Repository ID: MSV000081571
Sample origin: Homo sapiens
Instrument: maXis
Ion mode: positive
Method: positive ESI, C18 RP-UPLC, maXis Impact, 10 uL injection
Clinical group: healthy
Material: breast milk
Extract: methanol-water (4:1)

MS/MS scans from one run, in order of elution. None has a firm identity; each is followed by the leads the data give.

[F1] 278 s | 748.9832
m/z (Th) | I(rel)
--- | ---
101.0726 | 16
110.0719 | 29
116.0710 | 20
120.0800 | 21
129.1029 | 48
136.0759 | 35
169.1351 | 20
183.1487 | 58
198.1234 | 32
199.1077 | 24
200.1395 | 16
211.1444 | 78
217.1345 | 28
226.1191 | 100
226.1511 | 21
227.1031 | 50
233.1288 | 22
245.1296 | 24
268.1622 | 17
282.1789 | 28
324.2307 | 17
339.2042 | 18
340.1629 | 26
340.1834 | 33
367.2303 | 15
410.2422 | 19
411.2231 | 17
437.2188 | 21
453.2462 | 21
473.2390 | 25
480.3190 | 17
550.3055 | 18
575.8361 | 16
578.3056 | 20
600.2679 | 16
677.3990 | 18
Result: Small ions: 136.0759 C8H10NO+, 129.1029 C6H13N2O+, 120.0800 C8H10N+, 116.0710 C5H10NO2+. Often a marker: 136.0759 (tyrosine immonium), 120.0800 (phenylalanine immonium); isomers are possible.

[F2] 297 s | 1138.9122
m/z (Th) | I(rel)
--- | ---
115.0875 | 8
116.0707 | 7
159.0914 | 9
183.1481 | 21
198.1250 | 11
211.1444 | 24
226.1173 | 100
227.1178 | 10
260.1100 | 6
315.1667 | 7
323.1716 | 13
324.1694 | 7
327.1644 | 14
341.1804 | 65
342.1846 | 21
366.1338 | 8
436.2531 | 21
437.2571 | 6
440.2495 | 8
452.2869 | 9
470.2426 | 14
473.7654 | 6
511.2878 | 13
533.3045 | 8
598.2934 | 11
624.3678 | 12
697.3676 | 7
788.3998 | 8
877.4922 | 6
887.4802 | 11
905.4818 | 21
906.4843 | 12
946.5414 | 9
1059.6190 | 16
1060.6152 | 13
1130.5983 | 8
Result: Small ions: 159.0914 C10H11N2+, 116.0707 C5H10NO2+.

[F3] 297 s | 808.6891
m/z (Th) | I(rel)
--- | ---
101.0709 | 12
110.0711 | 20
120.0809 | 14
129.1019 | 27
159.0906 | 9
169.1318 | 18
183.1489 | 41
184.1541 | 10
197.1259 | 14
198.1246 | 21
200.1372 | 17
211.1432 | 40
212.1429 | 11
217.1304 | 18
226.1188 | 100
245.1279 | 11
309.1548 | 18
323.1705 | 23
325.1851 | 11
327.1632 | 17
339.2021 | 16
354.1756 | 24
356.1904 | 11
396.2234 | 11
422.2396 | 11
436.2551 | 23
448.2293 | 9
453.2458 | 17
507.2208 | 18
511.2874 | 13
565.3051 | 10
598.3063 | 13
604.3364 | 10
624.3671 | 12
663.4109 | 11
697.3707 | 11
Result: Small ions: 120.0809 C8H10N+, 110.0711 C5H8N3+, 101.0709 C4H9N2O+. Often a marker: 110.0711 (histidine immonium); isomers are possible.

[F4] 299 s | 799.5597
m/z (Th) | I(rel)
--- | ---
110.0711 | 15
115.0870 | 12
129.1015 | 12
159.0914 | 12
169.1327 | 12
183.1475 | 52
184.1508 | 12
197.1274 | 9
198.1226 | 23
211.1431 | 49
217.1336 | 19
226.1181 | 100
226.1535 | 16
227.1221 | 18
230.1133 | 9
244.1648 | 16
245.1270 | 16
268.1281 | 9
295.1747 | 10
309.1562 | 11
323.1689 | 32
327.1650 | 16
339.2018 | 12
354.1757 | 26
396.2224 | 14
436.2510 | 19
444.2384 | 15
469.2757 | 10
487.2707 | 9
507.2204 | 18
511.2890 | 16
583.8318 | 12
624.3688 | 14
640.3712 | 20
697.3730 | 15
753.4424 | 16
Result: Small ions: 159.0914 C10H11N2+, 115.0870 C5H11N2O+, 110.0711 C5H8N3+. Often a marker: 110.0711 (histidine immonium); isomers are possible.

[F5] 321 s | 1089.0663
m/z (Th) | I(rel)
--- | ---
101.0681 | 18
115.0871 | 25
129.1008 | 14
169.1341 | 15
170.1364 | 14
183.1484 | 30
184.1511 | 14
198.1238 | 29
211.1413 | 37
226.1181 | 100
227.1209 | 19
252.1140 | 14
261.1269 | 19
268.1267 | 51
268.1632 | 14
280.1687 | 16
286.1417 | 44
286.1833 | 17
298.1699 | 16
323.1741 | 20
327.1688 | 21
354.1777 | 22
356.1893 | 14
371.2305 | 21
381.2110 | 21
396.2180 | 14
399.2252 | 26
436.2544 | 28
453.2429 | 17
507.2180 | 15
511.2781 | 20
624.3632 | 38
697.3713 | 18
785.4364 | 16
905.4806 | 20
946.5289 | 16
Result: Small ions: 169.1341 C9H17N2O+, 115.0871 C5H11N2O+.

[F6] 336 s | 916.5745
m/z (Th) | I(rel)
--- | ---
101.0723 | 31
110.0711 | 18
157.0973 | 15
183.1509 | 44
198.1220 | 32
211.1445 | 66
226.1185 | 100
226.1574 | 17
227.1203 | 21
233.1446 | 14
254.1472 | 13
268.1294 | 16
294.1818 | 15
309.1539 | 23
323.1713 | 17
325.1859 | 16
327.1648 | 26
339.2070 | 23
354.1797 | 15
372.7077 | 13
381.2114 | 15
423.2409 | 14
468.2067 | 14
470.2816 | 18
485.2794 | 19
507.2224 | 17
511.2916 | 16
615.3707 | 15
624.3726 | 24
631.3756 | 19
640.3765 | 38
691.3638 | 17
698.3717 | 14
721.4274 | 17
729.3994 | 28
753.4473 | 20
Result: Small ions: 157.0973 C7H13N2O2+, 110.0711 C5H8N3+. Often a marker: 110.0711 (histidine immonium); isomers are possible.

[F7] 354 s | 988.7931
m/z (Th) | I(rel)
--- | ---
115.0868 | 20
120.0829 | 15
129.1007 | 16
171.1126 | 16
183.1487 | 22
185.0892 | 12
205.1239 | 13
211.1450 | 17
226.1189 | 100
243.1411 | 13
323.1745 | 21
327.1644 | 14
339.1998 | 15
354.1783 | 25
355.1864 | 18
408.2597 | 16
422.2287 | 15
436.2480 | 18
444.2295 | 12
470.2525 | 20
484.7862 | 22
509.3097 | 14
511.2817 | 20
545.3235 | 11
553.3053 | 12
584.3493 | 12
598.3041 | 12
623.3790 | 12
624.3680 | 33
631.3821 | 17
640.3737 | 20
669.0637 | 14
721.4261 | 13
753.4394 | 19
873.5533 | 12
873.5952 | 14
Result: Small ions: 115.0868 C5H11N2O+.
